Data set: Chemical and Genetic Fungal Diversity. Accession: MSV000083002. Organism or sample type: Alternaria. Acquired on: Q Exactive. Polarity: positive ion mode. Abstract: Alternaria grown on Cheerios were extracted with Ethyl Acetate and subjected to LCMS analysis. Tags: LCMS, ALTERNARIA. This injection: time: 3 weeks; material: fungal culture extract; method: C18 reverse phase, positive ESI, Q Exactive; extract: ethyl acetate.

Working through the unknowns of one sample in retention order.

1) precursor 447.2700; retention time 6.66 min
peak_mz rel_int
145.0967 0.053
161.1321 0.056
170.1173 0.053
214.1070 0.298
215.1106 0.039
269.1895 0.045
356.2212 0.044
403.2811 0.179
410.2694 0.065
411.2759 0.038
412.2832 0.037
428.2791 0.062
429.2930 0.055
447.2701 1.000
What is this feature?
Tentative composition C24H40NaO6+. A better scan would help confirm this.

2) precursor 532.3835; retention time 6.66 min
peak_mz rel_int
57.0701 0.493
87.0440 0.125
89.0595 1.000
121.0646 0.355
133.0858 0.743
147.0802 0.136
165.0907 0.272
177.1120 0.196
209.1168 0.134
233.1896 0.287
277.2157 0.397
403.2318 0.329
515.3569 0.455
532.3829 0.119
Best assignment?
[M+NH4]+ of C28H50O8, probably CC(C)(C)CC(C)(C)c1ccc(OCCOCCOCCOCCOCCOCCOCCO)cc1. Class: Benzene and substituted derivatives. Confidence 0.74.
Peak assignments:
57.0701 C4H9+ (piece *C(C)(C)C)
87.0440 C4H7O2+
121.0646 C8H9O+
147.0802 C10H11O+
165.0907 C10H13O2+
209.1168 C12H17O3+
233.1896 C16H25O+ (piece *CCOc1ccc(C(C)(C)CC(C)(C)C)cc1)
277.2157 C18H29O2+ (piece *CCOCCOc1ccc(C(C)(C)CC(C)(C)C)cc1)
403.2318 C20H35O8+ (piece *c1ccc(OCCOCCOCCOCCOCCOCCOCCO)cc1)
515.3569 C28H51O8+ (loss of NH3)
532.3829 precursor
Chance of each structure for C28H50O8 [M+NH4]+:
CC(C)(C)CC(C)(C)c1ccc(OCCOCCOCCOCCOCCOCCOCCO)cc1 (0.74)
something else (0.26)

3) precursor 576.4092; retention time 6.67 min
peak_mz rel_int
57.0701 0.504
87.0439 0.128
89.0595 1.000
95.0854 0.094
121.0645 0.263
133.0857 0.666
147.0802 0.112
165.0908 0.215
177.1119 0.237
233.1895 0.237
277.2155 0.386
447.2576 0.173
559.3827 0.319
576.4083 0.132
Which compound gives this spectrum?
[M+NH4]+ of C30H54O9; best candidate, uncertain: Anapoe-X-114, CC(C)(C)CC(C)(C)c1ccc(OCCOCCOCCOCCOCCOCCOCCOCCO)cc1. Confidence 0.53.
Peak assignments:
57.0701 C4H9+
87.0439 C4H7O2+
89.0595 C4H9O2+
95.0854 C7H11+
121.0645 C8H9O+
133.0857 C6H13O3+
147.0802 C10H11O+
165.0908 C10H13O2+
177.1119 C8H17O4+
233.1895 C16H25O+
277.2155 C18H29O2+
447.2576 C22H39O9+
559.3827 C30H55O9+ (loss of NH3)
576.4083 precursor
Chance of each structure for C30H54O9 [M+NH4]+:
Anapoe-X-114, CC(C)(C)CC(C)(C)c1ccc(OCCOCCOCCOCCOCCOCCOCCOCCO)cc1 (0.53)
CCCCCCCCc1ccc(OCCOCCOCCOCCOCCOCCOCCOCCO)cc1 (0.11)
something else (0.36)
